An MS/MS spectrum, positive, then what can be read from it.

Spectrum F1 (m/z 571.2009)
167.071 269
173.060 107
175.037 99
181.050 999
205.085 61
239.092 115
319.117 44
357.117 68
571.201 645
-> Ion C26H35O14+, likely [M+H]+ of C26H34O14; structure open. Another ion of the same compound would help confirm this. Observed at 2.7 min.
Assigned peaks: 571.201 precursor; 319.117 C17H19O6+; 239.092 C12H15O5+; 205.085 C12H13O3+; 181.050 C9H9O4+; 173.060 C11H9O2+; 167.071 C9H11O3+

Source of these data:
Mass spectrometer: Q Exactive
Study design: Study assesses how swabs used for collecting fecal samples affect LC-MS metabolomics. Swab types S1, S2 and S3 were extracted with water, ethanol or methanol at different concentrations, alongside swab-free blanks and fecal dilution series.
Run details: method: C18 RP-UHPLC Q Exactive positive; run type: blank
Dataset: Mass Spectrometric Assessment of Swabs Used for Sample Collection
Keywords: Swab, metabolomics, GNPS, feces
